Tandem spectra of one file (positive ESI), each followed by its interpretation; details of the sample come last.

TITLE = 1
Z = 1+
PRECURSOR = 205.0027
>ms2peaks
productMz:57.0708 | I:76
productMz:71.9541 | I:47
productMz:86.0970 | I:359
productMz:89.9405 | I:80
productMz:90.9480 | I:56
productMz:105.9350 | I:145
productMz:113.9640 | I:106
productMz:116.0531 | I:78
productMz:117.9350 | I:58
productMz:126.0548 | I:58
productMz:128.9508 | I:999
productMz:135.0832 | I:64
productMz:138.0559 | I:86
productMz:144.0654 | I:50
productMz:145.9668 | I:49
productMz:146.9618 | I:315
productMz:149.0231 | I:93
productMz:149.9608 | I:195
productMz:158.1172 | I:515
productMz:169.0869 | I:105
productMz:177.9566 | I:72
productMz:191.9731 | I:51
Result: Reads as iron adduct ion (FeC5H11NO4+). Retention 512 s. Energy setting: 30.

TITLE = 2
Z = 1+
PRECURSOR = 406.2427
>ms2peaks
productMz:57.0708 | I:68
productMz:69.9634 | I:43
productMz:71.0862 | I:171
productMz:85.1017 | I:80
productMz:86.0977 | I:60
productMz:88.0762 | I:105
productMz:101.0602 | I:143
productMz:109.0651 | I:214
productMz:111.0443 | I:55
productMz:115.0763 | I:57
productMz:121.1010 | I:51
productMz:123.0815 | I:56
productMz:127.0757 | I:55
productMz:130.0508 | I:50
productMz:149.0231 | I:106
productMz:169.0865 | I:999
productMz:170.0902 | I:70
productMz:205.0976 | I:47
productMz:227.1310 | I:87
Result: Ranked ion formulas (unconfirmed): C19H36NO8+, score 0.77. If C19H36NO8+: fragments: 169.0865 C9H13O3+, 149.0231 C8H5O3+, 127.0757 C7H11O2+, 123.0815 C8H11O+, 121.1010 C9H13+, 115.0763 C6H11O2+, 111.0443 C6H7O2+, 109.0651 C7H9O+, 101.0602 C5H9O2+, 85.1017 C6H13+, 71.0862 C5H11+, 57.0708 C4H9+. Retention 513 s. Energy setting: 30.

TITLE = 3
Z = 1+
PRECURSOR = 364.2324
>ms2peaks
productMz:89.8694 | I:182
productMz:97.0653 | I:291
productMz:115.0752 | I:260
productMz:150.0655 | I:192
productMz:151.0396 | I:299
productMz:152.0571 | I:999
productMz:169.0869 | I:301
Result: Tentative composition C17H34NO7+. This ion alone may not settle the call. Much of the strong signal is not assigned to this ion. Retention 513 s. Energy setting: 30.

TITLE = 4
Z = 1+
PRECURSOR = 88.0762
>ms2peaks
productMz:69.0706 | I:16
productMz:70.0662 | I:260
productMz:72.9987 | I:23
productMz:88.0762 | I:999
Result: Ion formula C4H10NO+; adduct and structure open. Retention 514 s. Energy setting: 30.
Peak formulas, by exact mass: 70.0662: C4H8N+ (loss of H2O); 88.0762: C4H10NO+ (precursor)
Possible structures (probability): Diethanolamine, OCCNCCO as [M+H-H2O]+ 0.28; 1,2-dimethylaziridin-2-ol, CN1CC1(C)O as [M+H]+ 0.05; 2-(1-Aziridinyl)ethanol, OCCN1CC1 as [M+H]+ 0.04; not listed 0.63

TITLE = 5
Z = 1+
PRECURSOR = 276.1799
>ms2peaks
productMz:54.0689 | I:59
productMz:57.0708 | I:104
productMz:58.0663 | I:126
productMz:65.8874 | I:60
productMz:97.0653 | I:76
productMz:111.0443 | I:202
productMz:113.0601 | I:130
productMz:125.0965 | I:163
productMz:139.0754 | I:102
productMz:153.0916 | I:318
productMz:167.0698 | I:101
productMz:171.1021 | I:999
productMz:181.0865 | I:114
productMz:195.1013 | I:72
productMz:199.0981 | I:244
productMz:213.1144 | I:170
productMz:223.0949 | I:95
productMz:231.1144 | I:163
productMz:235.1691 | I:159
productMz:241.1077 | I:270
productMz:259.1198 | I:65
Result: C13H26NO5+; most likely C13H22O5 as [M+NH4]+. No structure assigned. Retention 514 s. Energy setting: 30.
Peak formulas, by exact mass: 57.0708: C4H9+; 97.0653: C6H9O+; 111.0443: C6H7O2+; 113.0601: C6H9O2+; 125.0965: C8H13O+; 139.0754: C8H11O2+; 171.1021: C9H15O3+; 181.0865: C10H13O3+ (loss of C3H13NO2); 199.0981: C10H15O4+ (loss of C3H11NO)

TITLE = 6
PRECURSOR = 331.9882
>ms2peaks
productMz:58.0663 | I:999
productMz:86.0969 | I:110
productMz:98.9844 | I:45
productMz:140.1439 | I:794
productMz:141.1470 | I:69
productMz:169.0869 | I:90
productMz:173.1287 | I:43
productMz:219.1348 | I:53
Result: Fragments with one fitting formula: 86.0969 C5H12N+. The spectrum may be mixed. Retention 514 s. Energy setting: 30.

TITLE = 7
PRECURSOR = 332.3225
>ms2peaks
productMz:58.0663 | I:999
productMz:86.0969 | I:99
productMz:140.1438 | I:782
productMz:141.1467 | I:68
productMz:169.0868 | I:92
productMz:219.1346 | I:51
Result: Fragments with one fitting formula: 86.0969 C5H12N+. The spectrum may be mixed. Retention 515 s. Energy setting: 30.

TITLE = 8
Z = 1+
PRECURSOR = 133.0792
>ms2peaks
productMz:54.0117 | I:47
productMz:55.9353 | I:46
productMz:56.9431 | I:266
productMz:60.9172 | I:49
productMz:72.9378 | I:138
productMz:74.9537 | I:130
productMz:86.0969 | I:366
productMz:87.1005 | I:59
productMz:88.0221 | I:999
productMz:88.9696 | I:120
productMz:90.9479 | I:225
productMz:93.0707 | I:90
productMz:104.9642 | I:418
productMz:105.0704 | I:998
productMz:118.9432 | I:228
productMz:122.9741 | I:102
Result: Tentative composition C5H13N2S+. Much of the strong signal is not assigned to this ion. Retention 515 s. Energy setting: 30.

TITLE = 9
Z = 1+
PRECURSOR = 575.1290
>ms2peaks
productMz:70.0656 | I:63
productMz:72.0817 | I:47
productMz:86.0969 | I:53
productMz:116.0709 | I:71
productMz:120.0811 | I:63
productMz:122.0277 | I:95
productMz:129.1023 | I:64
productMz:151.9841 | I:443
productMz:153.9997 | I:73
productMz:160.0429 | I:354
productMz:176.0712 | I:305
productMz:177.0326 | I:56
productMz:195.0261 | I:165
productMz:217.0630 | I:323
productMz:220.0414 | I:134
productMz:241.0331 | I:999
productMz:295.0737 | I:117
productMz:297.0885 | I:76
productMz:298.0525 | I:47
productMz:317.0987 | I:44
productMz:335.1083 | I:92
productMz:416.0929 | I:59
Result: Tentatively CC1(C)SC(C(NC(=O)Cc2ccccc2)C(=O)NC(CSSCC(N)C(=O)O)C(=O)O)NC1C(=O)O or a related isomer (C22H30N4O8S3, [M+H]+). Class: Carboxylic acids and derivatives. Retention 516 s. Energy setting: 30.
Peak formulas, by exact mass: 70.0656: C4H8N+; 72.0817: C4H10N+; 86.0969: C5H12N+; 116.0709: C5H10NO2+; 120.0811: C8H10N+; 122.0277: C3H8NO2S+; 129.1023: C6H13N2O+; 160.0429: C6H10NO2S+; 176.0712: C10H10NO2+; 241.0331: C14H9O2S+; 297.0885: C16H13N2O4+; 335.1083: C16H19N2O4S+
Possible structures for C22H30N4O8S3 [M+H]+ (probability): CC1(C)SC(C(NC(=O)Cc2ccccc2)C(=O)NC(CSSCC(N)C(=O)O)C(=O)O)NC1C(=O)O 0.42; not listed 0.58

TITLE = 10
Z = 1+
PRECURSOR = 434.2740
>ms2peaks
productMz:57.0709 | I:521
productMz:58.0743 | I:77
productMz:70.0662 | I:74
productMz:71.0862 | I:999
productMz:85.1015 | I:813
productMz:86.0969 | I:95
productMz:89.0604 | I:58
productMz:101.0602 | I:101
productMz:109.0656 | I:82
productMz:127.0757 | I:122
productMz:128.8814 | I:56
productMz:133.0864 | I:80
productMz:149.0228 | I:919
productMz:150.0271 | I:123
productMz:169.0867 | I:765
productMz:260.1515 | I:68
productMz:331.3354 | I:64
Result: Tentative composition C21H40NO8+. This spectrum alone may not be enough to confirm it. Retention 516 s. Energy setting: 30.
Peak formulas, by exact mass: 57.0709: C4H9+; 71.0862: C5H11+; 85.1015: C6H13+; 89.0604: C4H9O2+; 101.0602: C5H9O2+; 109.0656: C7H9O+; 127.0757: C7H11O2+; 133.0864: C6H13O3+; 169.0867: C9H13O3+

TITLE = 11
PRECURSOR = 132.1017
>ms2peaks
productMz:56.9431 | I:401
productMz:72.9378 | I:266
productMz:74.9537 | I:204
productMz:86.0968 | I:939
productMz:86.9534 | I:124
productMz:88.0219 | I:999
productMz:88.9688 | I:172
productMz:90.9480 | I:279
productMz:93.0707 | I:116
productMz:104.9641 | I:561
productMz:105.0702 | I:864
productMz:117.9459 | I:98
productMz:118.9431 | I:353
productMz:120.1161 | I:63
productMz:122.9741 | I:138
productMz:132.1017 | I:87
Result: Ion formula C6H14NO2+; adduct and structure open. Much of the strong signal is not assigned to this ion. Retention 517 s. Energy setting: 30.

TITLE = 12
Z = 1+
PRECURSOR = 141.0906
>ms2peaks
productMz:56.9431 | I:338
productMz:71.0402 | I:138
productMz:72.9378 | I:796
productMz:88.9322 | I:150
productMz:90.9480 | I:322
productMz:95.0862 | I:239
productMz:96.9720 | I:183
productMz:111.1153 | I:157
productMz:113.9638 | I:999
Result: C8H13O2+; most likely C8H12O2 as [M+H]+. No structure assigned. Much of the strong signal is not assigned to this ion. Retention 518 s. Energy setting: 30.

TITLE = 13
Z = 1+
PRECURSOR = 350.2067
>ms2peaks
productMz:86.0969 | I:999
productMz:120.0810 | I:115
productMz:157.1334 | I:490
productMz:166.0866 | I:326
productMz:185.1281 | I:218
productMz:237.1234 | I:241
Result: [M+H]+ of C18H27N3O4; probably Ile-Ala-Phe, CCC(C)C(N)C(=O)NC(C)C(=O)NC(Cc1ccccc1)C(=O)O or a near isomer. Class: Polypeptides. Retention 518 s. Energy setting: 30.
Peak formulas, by exact mass: 86.0969: C5H12N+; 120.0810: C8H10N+; 157.1334: C8H17N2O+; 166.0866: C9H12NO2+; 237.1234: C12H17N2O3+
Possible structures for C18H27N3O4 [M+H]+ (probability): Ile-Ala-Phe, CCC(C)C(N)C(=O)NC(C)C(=O)NC(Cc1ccccc1)C(=O)O 0.73; Leu-Ala-Phe, CC(C)CC(N)C(=O)NC(C)C(=O)NC(Cc1ccccc1)C(=O)O 0.06; not listed 0.21

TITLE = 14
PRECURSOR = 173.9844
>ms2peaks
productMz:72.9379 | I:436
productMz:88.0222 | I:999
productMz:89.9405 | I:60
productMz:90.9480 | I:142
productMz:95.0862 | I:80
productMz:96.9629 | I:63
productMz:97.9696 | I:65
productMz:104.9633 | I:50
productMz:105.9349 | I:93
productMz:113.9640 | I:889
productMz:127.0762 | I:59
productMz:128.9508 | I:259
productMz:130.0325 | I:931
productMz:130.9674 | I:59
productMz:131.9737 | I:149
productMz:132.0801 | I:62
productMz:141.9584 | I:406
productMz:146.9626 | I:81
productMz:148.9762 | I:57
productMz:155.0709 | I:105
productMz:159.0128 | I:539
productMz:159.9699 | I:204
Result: Likely inorganic or metal-containing ion. Retention 519 s. Energy setting: 30.

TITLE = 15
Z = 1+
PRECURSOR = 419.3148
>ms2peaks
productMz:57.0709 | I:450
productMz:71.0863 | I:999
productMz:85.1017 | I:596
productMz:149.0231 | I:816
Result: Fragments with one fitting formula: 85.1017 C6H13+, 71.0863 C5H11+. Retention 520 s. Energy setting: 30.

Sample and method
Organism: Homo sapiens
Mass spectrometer: Agilent 6545 QTOF
Sample: genotype: KDM2B knockdown (shKDM2B); extract: 80% methanol; material: breast cancer cells; strain: MDA-MB-231; chromatography: Reversed phase; Agilent InfityLab Poroshell 120 SB-C18 (100 x 2.1mm, 2.7um)
Title: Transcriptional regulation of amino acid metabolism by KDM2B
